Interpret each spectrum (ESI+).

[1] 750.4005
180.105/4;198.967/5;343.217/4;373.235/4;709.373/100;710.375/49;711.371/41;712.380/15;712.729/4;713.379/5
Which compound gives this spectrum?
Formula candidates: C46H56NO8+ (score 0.24, explains 67%). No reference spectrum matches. RT 13.2 min.

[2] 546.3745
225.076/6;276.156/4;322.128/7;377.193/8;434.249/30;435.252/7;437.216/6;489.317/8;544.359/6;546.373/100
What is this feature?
Formula candidates: C27H52N3O8+ (score 0.11, explains 81%). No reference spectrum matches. RT 8.6 min.

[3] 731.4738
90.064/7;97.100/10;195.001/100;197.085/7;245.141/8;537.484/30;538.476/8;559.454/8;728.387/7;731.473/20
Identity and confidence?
By mass alone: 97.100 C7H13+. No formula scored well. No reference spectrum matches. RT 13.8 min.

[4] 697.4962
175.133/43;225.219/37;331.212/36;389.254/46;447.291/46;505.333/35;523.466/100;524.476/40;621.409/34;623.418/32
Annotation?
No formula scored well. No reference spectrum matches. RT 9.0 min.

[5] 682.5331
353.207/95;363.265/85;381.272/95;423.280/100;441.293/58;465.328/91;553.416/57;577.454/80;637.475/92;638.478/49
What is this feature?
Losses from the precursor: C2H7N to 637.475. No formula scored well. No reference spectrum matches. RT 9.4 min.

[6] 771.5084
99.079/6 = C6H11O+;195.003/100 = C3H9NaO6P+;196.007/15;233.172/5;265.257/7;577.514/13;578.521/9;599.497/6;617.517/6;771.508/15 = C40H77NaO10P+ (precursor)
What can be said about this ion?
Tentative composition C40H77NaO10P+. Likely class: Glycerophospholipids. RT 11.7 min.

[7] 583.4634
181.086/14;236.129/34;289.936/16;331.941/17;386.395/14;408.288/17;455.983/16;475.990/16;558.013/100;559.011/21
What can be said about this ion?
No formula scored well. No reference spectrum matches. RT 9.3 min.

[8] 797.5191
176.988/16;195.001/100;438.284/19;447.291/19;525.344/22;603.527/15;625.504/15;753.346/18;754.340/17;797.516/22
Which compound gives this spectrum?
No formula scored well. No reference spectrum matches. RT 13.2 min.

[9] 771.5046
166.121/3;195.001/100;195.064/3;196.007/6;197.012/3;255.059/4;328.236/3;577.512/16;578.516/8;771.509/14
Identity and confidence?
C40H77NaO10P+; most likely C40H77O10P as [M+Na]+. No structure assigned. A better scan would help confirm this. RT 13.9 min.

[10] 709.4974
95.088/13 = C7H11+;109.101/12 = C8H13+;290.143/8;299.256/12 = C18H35O3+;537.485/100;538.485/29;539.487/9;551.324/10;607.390/7;706.465/8
What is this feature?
C37H74O10P+; most likely C37H73O10P as [M+H]+. No structure assigned. RT 10.1 min.

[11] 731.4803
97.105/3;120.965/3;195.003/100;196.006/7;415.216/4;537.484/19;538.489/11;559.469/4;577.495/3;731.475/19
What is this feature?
Tentative composition C37H73NaO10P+. RT 11.1 min.

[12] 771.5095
115.072/3;176.991/4;195.002/100 = C3H9NaO6P+;196.006/6;265.287/3;577.514/11;578.521/8;599.494/7;600.500/3;771.508/25 = C40H77NaO10P+ (precursor)
Best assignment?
C40H77NaO10P+; most likely C40H77O10P as [M+Na]+. No structure assigned. RT 12.3 min.

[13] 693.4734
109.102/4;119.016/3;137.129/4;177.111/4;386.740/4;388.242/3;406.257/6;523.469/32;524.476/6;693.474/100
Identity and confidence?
By mass alone: 109.102 C8H13+. No formula scored well. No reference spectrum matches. RT 7.2 min.

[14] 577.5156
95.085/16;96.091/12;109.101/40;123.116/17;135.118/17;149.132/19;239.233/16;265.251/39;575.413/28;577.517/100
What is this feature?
Tentative composition C37H69O4+. RT 9.9 min.

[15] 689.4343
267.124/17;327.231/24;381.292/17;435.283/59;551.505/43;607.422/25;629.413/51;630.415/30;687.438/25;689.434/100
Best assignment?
Losses from the precursor: C2H4O2 to 629.413. No formula scored well. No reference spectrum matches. RT 8.8 min.

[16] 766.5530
109.102/12 = C8H13+;137.133/9 = C10H17+;195.002/22;239.236/21 = C16H31O+;313.271/12 = C19H37O3+;577.514/100;577.661/9;578.517/47;764.217/9;764.508/14
Annotation?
Tentative composition C40H81NO10P+. RT 10.0 min.

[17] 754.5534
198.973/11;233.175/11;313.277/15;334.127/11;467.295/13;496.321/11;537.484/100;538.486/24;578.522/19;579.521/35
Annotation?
Losses from the precursor: C6H8O6 to 578.522. No formula scored well. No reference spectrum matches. RT 10.1 min.

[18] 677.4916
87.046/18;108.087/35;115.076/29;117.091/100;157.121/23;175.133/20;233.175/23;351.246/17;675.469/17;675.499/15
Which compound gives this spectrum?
A weak lead: PE 31:1, C36H70NO8P, [M+H]+. The selected precursor is its M+1 isotope peak. RT 9.0 min.

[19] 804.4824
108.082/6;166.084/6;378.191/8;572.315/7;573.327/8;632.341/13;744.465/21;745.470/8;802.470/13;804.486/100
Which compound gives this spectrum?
Losses from the precursor: C2H4O2 to 744.465. By mass alone: 108.082 C7H10N+. No formula scored well. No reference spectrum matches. RT 8.7 min.

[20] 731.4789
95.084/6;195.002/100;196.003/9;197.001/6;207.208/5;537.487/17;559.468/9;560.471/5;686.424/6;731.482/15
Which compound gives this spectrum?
Tentative composition C37H73NaO10P+. RT 11.7 min.

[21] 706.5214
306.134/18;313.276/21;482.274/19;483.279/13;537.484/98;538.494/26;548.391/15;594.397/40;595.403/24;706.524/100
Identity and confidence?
Formula candidates: C41H72NO8+ (score 0.19, explains 81%). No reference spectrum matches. RT 10.3 min.

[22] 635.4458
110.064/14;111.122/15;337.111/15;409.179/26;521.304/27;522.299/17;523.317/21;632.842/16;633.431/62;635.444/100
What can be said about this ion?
Tentative composition C35H64NaO8+. This ion alone may not settle the call. RT 9.9 min.

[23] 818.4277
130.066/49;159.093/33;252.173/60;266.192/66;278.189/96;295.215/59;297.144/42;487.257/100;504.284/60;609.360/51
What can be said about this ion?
No formula scored well. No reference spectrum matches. RT 6.0 min.

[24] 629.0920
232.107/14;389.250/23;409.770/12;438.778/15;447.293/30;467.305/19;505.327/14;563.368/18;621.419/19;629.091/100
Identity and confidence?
No formula scored well. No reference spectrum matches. RT 11.0 min.

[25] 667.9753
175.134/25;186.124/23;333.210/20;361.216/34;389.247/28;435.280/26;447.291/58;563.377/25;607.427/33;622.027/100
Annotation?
No formula scored well. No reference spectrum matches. RT 8.8 min.

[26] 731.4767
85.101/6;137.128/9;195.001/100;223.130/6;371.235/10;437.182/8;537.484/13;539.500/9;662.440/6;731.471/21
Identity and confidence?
By mass alone: 85.101 C6H13+. No formula scored well. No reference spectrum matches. RT 13.3 min.

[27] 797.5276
176.993/8;195.003/100 = C3H9NaO6P+;196.007/13;198.976/9 = C5H5NaO5P+;577.512/7;603.535/21;604.543/8;626.510/7;794.489/10;797.527/25 = C42H79NaO10P+ (precursor)
Best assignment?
Tentative composition C42H79NaO10P+. RT 11.4 min.

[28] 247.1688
83.060/3;105.070/2;107.061/8 = C6H7N2+;124.088/100 = C6H10N3+;125.091/10;148.088/25 = C8H10N3+ loss of C4H9N3;149.093/4;165.115/7 = C8H13N4+ loss of C4H6N2;189.115/3
Identity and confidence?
Tentative composition C12H19N6+. RT 14.0 min.

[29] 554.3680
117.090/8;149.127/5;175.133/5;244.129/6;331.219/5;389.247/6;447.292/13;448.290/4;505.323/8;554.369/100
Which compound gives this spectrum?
By mass alone: 149.127 C6H17N2O2+. No formula scored well. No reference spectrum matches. RT 7.8 min.

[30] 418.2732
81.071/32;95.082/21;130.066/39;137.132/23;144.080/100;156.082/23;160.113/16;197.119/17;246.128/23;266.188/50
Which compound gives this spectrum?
By mass alone: 81.071 C6H9+. No formula scored well. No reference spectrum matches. RT 7.9 min.

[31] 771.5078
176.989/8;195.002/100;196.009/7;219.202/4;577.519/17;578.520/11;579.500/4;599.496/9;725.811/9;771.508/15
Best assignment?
C40H77NaO10P+; most likely C40H77O10P as [M+Na]+. No structure assigned. RT 13.3 min.

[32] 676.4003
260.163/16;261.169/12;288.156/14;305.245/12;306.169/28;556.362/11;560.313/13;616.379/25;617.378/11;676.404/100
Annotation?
Losses from the precursor: C2H4O2 to 616.379. No formula scored well. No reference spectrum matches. RT 8.4 min.

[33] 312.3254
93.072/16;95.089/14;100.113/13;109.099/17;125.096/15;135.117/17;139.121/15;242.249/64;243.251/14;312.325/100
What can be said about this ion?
Tentative composition C20H42NO+. The call may need more than this one scan. RT 8.9 min.

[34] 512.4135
86.097/13;89.061/41 = C4H9O2+;133.088/100 = C6H13O3+;162.902/13;177.115/22;183.163/13;211.142/12;239.142/14;283.178/29 = C12H27O7+;327.198/37 = C14H31O8+
Best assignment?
Tentative composition C26H58NO8+. RT 7.3 min.

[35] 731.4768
109.103/6 = C8H13+;195.003/100 = C3H9NaO6P+;196.010/9;197.008/7;537.490/20;538.484/8;559.467/15;686.802/7;717.404/5;731.480/15 = C37H73NaO10P+ (precursor)
What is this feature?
Tentative composition C37H73NaO10P+. RT 12.2 min.

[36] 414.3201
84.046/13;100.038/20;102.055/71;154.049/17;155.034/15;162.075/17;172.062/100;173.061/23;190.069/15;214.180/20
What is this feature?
By mass alone: 102.055 C4H8NO2+, 84.046 C4H6NO+. No formula scored well. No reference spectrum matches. RT 8.3 min.

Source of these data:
Source given for the study: environmental samples
Acquired on: maXis
Preparation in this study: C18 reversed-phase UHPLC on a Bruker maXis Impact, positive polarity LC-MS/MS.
Setting: cave
Material: bacterial isolate
Data set: Cave Bacteria Metabolic Profiling
